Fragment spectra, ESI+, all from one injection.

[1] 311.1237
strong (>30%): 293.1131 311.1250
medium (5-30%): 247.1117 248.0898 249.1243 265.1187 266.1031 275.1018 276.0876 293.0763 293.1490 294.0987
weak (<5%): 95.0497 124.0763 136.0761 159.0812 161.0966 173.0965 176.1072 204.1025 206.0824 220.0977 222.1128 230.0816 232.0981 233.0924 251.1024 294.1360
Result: C14H19N2O6+; most likely C14H18N2O6 as [M+H]+. No structure assigned. Retention time: 1.1 min.

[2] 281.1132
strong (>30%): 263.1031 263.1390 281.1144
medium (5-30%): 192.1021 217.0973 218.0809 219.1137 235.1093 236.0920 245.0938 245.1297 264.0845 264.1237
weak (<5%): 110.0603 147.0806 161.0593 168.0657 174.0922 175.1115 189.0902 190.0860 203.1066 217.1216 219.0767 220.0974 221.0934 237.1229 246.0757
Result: Ion formula C13H17N2O5+; adduct and structure open. This scan alone may not settle the call. Confidence 0.95. Retention time: 1.2 min.
Assigned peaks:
- 281.1144 C13H17N2O5+ (precursor)
- 263.1031 C13H15N2O4+
- 245.0938 C13H13N2O3+
- 236.0920 C12H14NO4+
- 235.1093 C12H15N2O3+
- 221.0934 C11H13N2O3+
- 220.0974 C12H14NO3+
- 219.1137 C12H15N2O2+
- 219.0767 C11H11N2O3+
- 217.0973 C12H13N2O2+
- 192.1021 C11H14NO2+
- 190.0860 C11H12NO2+
- 175.1115 C12H15O+
- 174.0922 C11H12NO+
- 168.0657 C8H10NO3+
- 161.0593 C10H9O2+
- 147.0806 C10H11O+
- 110.0603 C6H8NO+

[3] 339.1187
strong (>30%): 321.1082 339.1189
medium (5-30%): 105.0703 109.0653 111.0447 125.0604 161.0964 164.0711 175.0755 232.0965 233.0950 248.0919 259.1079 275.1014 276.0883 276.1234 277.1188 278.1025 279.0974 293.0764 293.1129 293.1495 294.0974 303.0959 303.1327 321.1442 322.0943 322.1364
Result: C15H19N2O7+; most likely C15H18N2O7 as [M+H]+. No structure assigned. Confidence 0.85. Retention time: 1.1 min.
Assigned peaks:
- 339.1189 C15H19N2O7+ (precursor)
- 322.0943 C15H16NO7+
- 321.1082 C15H17N2O6+
- 294.0974 C14H16NO6+
- 278.1025 C14H16NO5+
- 277.1188 C14H17N2O4+
- 276.0883 C14H14NO5+
- 275.1014 C11H17NO7+•
- 259.1079 C14H15N2O3+
- 248.0919 C13H14NO4+
- 175.0755 C11H11O2+
- 164.0711 C9H10NO2+
- 161.0964 C11H13O+
- 125.0604 C7H9O2+
- 111.0447 C6H7O2+
- 109.0653 C7H9O+
- 105.0703 C8H9+

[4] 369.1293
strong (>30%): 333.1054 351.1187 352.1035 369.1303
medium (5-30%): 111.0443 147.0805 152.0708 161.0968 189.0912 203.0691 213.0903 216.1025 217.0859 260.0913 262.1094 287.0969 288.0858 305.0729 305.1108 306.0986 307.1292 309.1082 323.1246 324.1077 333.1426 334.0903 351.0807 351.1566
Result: Ion formula C16H21N2O8+; adduct and structure open. This scan alone may not settle the call. Confidence 0.90. Retention time: 1.1 min.
Assigned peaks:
- 369.1303 C16H21N2O8+ (precursor)
- 352.1035 C16H18NO8+
- 351.1187 C16H19N2O7+
- 323.1246 C15H19N2O6+
- 309.1082 C14H17N2O6+
- 307.1292 C15H19N2O5+
- 306.0986 C15H16NO6+
- 305.1108 C12H19NO8+•
- 288.0858 C12H16O8+•
- 217.0859 C13H13O3+
- 216.1025 C13H14NO2+
- 189.0912 C12H13O2+
- 161.0968 C11H13O+
- 152.0708 C8H10NO2+
- 147.0805 C10H11O+
- 111.0443 C6H7O2+

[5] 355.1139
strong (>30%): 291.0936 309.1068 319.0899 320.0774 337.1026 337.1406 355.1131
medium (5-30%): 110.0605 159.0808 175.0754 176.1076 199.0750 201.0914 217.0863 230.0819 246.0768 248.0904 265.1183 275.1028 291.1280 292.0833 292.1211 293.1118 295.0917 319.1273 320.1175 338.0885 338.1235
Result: C15H19N2O8+; most likely C15H18N2O8 as [M+H]+. No structure assigned. Retention time: 1.0 min.

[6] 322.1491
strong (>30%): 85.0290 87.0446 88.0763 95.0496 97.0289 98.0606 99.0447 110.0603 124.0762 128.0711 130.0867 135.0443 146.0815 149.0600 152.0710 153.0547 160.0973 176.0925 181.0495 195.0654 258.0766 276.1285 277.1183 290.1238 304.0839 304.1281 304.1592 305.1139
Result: C13H24NO8+; most likely C13H23NO8 as [M+H]+. No structure assigned. Confidence 0.81. Retention time: 1.0 min.
Assigned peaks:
- 290.1238 C12H20NO7+
- 195.0654 C10H11O4+
- 176.0925 C7H14NO4+
- 160.0973 C7H14NO3+
- 153.0547 C8H9O3+
- 152.0710 C8H10NO2+
- 149.0600 C9H9O2+
- 146.0815 C6H12NO3+
- 135.0443 C8H7O2+
- 130.0867 C6H12NO2+
- 128.0711 C6H10NO2+
- 124.0762 C7H10NO+
- 110.0603 C6H8NO+
- 99.0447 C5H7O2+
- 98.0606 C5H8NO+
- 97.0289 C5H5O2+
- 95.0496 C6H7O+
- 88.0763 C4H10NO+
- 87.0446 C4H7O2+
- 85.0290 C4H5O2+

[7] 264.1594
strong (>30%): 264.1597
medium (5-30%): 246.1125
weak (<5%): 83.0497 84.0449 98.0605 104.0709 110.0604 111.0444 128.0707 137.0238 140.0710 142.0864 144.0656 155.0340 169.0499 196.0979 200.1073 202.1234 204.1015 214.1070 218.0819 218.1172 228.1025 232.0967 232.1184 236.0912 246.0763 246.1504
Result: Ion formula C15H22NO3+; adduct and structure open. Confidence 0.91. Retention time: 1.2 min.
Assigned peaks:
- 264.1597 C15H22NO3+ (precursor)
- 246.1504 C15H20NO2+
- 202.1234 C13H16NO+
- 200.1073 C13H14NO+
- 196.0979 C10H14NO3+
- 144.0656 C6H10NO3+
- 142.0864 C7H12NO2+
- 140.0710 C7H10NO2+
- 137.0238 C7H5O3+
- 128.0707 C6H10NO2+
- 111.0444 C6H7O2+
- 110.0604 C6H8NO+
- 104.0709 C4H10NO2+
- 98.0605 C5H8NO+
- 84.0449 C4H6NO+
- 83.0497 C5H7O+

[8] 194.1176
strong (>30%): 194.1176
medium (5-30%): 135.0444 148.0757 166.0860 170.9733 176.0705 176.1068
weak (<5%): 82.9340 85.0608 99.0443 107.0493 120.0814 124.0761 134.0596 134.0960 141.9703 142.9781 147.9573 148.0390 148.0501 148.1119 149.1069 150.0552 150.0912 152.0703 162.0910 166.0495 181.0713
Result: C11H16NO2+; most likely C11H15NO2 as [M+H]+. No structure assigned. Confidence 0.82. Retention time: 1.0 min.
Assigned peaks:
- 194.1176 C11H16NO2+ (precursor)
- 176.1068 C11H14NO+
- 166.0860 C9H12NO2+
- 162.0910 C10H12NO+
- 152.0703 C8H10NO2+
- 150.0912 C9H12NO+
- 150.0552 C8H8NO2+
- 148.1119 C10H14N+
- 148.0757 C9H10NO+
- 135.0444 C8H7O2+
- 134.0960 C9H12N+
- 134.0596 C8H8NO+
- 124.0761 C7H10NO+
- 120.0814 C8H10N+
- 107.0493 C7H7O+
- 99.0443 C5H7O2+

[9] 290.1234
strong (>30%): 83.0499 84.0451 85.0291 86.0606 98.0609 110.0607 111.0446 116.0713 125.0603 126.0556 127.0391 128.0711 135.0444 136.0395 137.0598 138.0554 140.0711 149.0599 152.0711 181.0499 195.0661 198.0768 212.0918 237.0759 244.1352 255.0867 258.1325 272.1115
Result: Ion formula probably C12H20NO7+. Confidence 0.83. Retention time: 0.9 min.
Assigned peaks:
- 255.0867 C12H15O6+
- 237.0759 C12H13O5+
- 212.0918 C10H14NO4+
- 198.0768 C9H12NO4+
- 195.0661 C10H11O4+
- 181.0499 C9H9O4+
- 152.0711 C8H10NO2+
- 149.0599 C9H9O2+
- 140.0711 C7H10NO2+
- 138.0554 C7H8NO2+
- 137.0598 C8H9O2+
- 136.0395 C7H6NO2+
- 135.0444 C8H7O2+
- 128.0711 C6H10NO2+
- 127.0391 C6H7O3+
- 126.0556 C6H8NO2+
- 125.0603 C7H9O2+
- 116.0713 C5H10NO2+
- 111.0446 C6H7O2+
- 110.0607 C6H8NO+
- 98.0609 C5H8NO+
- 86.0606 C4H8NO+
- 85.0291 C4H5O2+
- 84.0451 C4H6NO+
- 83.0499 C5H7O+

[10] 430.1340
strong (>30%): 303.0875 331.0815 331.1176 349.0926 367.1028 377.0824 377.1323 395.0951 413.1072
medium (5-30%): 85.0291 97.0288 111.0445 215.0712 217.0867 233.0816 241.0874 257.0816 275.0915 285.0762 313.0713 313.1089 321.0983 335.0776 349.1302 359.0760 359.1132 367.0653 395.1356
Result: Ion formula C18H24NO11+; adduct and structure open. Confidence 0.98. Retention time: 1.0 min.
Assigned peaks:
- 377.1323 C15H23NO10+•
- 367.1028 C17H19O9+
- 349.0926 C17H17O8+
- 335.0776 C16H15O8+
- 331.0815 C17H15O7+
- 321.0983 C16H17O7+
- 313.0713 C17H13O6+
- 303.0875 C16H15O6+
- 285.0762 C16H13O5+
- 275.0915 C15H15O5+
- 257.0816 C15H13O4+
- 241.0874 C15H13O3+
- 233.0816 C13H13O4+
- 217.0867 C13H13O3+
- 215.0712 C13H11O3+
- 111.0445 C6H7O2+
- 97.0288 C5H5O2+
- 85.0291 C4H5O2+

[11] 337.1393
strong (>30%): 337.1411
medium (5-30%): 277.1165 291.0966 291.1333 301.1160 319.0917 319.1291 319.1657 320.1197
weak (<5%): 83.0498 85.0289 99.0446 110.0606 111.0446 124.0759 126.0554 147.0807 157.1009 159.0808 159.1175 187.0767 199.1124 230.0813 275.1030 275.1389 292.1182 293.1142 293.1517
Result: Ion formula probably C16H21N2O6+. Confidence 0.73. Retention time: 1.3 min.
Assigned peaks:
- 337.1411 C16H21N2O6+ (precursor)
- 319.1291 C16H19N2O5+
- 293.1142 C14H17N2O5+
- 292.1182 C15H18NO5+
- 275.1030 C14H15N2O4+
- 230.0813 C13H12NO3+
- 199.1124 C14H15O+
- 187.0767 C12H11O2+
- 159.1175 C12H15+
- 159.0808 C11H11O+
- 157.1009 C12H13+
- 147.0807 C10H11O+
- 126.0554 C6H8NO2+
- 124.0759 C7H10NO+
- 111.0446 C6H7O2+
- 110.0606 C6H8NO+
- 99.0446 C5H7O2+
- 85.0289 C4H5O2+
- 83.0498 C5H7O+

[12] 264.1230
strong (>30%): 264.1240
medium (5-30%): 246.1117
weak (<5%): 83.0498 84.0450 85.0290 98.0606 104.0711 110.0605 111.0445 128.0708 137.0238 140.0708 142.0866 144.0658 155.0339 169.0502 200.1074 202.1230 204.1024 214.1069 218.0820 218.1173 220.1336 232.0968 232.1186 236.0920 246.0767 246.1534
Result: Ion formula C14H18NO4+; adduct and structure open. Confidence 0.96. Retention time: 1.2 min.
Possible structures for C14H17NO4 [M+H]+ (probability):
- OCc1ccc(CNCCc2ccc(O)c(O)c2)o1: 32%
- 2-(3-phenylprop-2-enylamino)pentanedioic acid, O=C(O)CCC(NCC=Cc1ccccc1)C(=O)O: 3%
- other: 65%
Assigned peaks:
- 264.1240 C14H18NO4+ (precursor)
- 236.0920 C12H14NO4+
- 232.0968 C13H14NO3+
- 220.1336 C13H18NO2+
- 218.0820 C12H12NO3+
- 204.1024 C12H14NO2+
- 202.1230 C13H16NO+
- 200.1074 C13H14NO+
- 169.0502 C8H9O4+
- 155.0339 C7H7O4+
- 144.0658 C6H10NO3+
- 142.0866 C7H12NO2+
- 140.0708 C7H10NO2+
- 137.0238 C7H5O3+
- 128.0708 C6H10NO2+
- 111.0445 C6H7O2+
- 110.0605 C6H8NO+
- 104.0711 C4H10NO2+
- 98.0606 C5H8NO+
- 85.0290 C4H5O2+
- 84.0450 C4H6NO+
- 83.0498 C5H7O+

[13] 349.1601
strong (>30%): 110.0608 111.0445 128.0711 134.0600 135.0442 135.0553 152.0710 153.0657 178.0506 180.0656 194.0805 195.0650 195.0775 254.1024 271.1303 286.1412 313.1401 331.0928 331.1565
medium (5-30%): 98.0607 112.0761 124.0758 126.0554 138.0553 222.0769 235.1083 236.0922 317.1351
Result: Ion formula probably C14H25N2O8+. Confidence 0.53. Retention time: 0.9 min.
Assigned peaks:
- 317.1351 C13H21N2O7+
- 313.1401 C14H21N2O6+
- 271.1303 C12H19N2O5+
- 254.1024 C12H16NO5+
- 236.0922 C12H14NO4+
- 235.1083 C12H15N2O3+
- 222.0769 C11H12NO4+
- 180.0656 C9H10NO3+
- 178.0506 C9H8NO3+
- 153.0657 C7H9N2O2+
- 152.0710 C8H10NO2+
- 138.0553 C7H8NO2+
- 135.0553 C7H7N2O+
- 135.0442 C8H7O2+
- 134.0600 C8H8NO+
- 128.0711 C6H10NO2+
- 126.0554 C6H8NO2+
- 124.0758 C7H10NO+
- 112.0761 C6H10NO+
- 111.0445 C6H7O2+
- 110.0608 C6H8NO+
- 98.0607 C5H8NO+

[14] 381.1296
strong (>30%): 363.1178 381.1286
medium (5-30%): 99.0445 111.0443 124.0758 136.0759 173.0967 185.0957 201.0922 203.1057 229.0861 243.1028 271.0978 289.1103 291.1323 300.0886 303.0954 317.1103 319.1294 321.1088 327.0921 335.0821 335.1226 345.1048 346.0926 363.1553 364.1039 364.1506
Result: Ion formula probably C17H21N2O8+. This scan alone may not settle the call. Retention time: 1.2 min.

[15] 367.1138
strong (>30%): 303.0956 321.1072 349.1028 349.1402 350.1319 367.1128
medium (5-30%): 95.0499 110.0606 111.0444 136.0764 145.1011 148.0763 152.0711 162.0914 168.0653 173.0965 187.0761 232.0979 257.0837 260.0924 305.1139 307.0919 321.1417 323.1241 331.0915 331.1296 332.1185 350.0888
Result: Ion formula C16H19N2O8+; adduct and structure open. Retention time: 1.1 min.

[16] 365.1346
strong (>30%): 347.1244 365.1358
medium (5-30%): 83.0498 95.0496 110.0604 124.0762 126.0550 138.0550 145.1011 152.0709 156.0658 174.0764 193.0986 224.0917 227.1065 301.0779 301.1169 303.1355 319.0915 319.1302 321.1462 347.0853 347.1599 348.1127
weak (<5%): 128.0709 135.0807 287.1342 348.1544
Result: Ion formula probably C17H21N2O7+. Confidence 0.81. Retention time: 1.1 min.
Assigned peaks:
- 365.1358 C17H21N2O7+ (precursor)
- 347.1244 C17H19N2O6+
- 321.1462 C16H21N2O5+
- 319.1302 C16H19N2O5+
- 303.1355 C16H19N2O4+
- 301.1169 C13H19NO7+•
- 227.1065 C15H15O2+
- 224.0917 C11H14NO4+
- 193.0986 C10H13N2O2+
- 174.0764 C7H12NO4+
- 156.0658 C7H10NO3+
- 152.0709 C8H10NO2+
- 138.0550 C7H8NO2+
- 135.0807 C9H11O+
- 128.0709 C6H10NO2+
- 126.0550 C6H8NO2+
- 124.0762 C7H10NO+
- 110.0604 C6H8NO+
- 95.0496 C6H7O+
- 83.0498 C5H7O+

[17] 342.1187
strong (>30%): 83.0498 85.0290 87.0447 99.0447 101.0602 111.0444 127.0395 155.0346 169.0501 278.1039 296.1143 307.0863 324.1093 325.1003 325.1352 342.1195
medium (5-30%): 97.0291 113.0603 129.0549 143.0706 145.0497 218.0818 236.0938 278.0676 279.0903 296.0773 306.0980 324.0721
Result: C15H20NO8+; most likely C15H19NO8 as [M+H]+. No structure assigned. Confidence 0.80. Retention time: 1.0 min.
Assigned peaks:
- 342.1195 C15H20NO8+ (precursor)
- 324.1093 C15H18NO7+
- 306.0980 C15H16NO6+
- 296.1143 C14H18NO6+
- 296.0773 C13H14NO7+
- 278.1039 C14H16NO5+
- 278.0676 C13H12NO6+
- 218.0818 C12H12NO3+
- 169.0501 C8H9O4+
- 155.0346 C7H7O4+
- 145.0497 C6H9O4+
- 143.0706 C7H11O3+
- 129.0549 C6H9O3+
- 127.0395 C6H7O3+
- 113.0603 C6H9O2+
- 111.0444 C6H7O2+
- 101.0602 C5H9O2+
- 99.0447 C5H7O2+
- 97.0291 C5H5O2+
- 87.0447 C4H7O2+
- 85.0290 C4H5O2+
- 83.0498 C5H7O+

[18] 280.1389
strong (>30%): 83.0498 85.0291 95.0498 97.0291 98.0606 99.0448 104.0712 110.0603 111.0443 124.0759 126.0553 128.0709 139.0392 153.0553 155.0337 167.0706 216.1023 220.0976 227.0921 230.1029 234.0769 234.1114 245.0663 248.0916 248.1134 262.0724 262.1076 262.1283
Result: Ion formula probably C11H22NO7+. Confidence 0.80. Retention time: 0.9 min.
Possible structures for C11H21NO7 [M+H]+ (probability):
- COC1OC(C)C(NC(=O)C(O)CCO)C(O)C1O: 12%
- COC1C(O)OC(C)C(NC(=O)C(O)CCO)C1O: 6%
- CC(C)(C)OC(=O)NC1C(O)OC(CO)C(O)C1O: 5%
- other: 77%
Assigned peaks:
- 248.1134 C10H18NO6+
- 230.1029 C10H16NO5+
- 227.0921 C11H15O5+
- 167.0706 C9H11O3+
- 153.0553 C8H9O3+
- 139.0392 C7H7O3+
- 128.0709 C6H10NO2+
- 126.0553 C6H8NO2+
- 124.0759 C7H10NO+
- 111.0443 C6H7O2+
- 110.0603 C6H8NO+
- 104.0712 C4H10NO2+
- 99.0448 C5H7O2+
- 98.0606 C5H8NO+
- 97.0291 C5H5O2+
- 95.0498 C6H7O+
- 85.0291 C4H5O2+
- 83.0498 C5H7O+

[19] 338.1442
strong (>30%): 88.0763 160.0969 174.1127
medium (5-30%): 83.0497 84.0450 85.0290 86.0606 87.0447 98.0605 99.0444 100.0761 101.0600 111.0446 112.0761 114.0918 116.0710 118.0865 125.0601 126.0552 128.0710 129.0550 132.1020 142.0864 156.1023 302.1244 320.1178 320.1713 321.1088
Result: Ion formula probably C13H24NO9+. Confidence 0.57. Retention time: 0.9 min.
Assigned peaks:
- 302.1244 C13H20NO7+
- 174.1127 C8H16NO3+
- 160.0969 C7H14NO3+
- 156.1023 C8H14NO2+
- 142.0864 C7H12NO2+
- 132.1020 C6H14NO2+
- 129.0550 C6H9O3+
- 128.0710 C6H10NO2+
- 126.0552 C6H8NO2+
- 125.0601 C7H9O2+
- 118.0865 C5H12NO2+
- 116.0710 C5H10NO2+
- 114.0918 C6H12NO+
- 112.0761 C6H10NO+
- 111.0446 C6H7O2+
- 101.0600 C5H9O2+
- 100.0761 C5H10NO+
- 99.0444 C5H7O2+
- 98.0605 C5H8NO+
- 88.0763 C4H10NO+
- 87.0447 C4H7O2+
- 86.0606 C4H8NO+
- 85.0290 C4H5O2+
- 84.0450 C4H6NO+
- 83.0497 C5H7O+

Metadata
Source given for the study: environmental samples
Instrument: Q Exactive
Preparation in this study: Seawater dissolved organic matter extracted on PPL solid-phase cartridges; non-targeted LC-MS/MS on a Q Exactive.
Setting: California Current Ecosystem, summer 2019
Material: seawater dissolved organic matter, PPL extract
Extract: PPL solid-phase extraction
Project: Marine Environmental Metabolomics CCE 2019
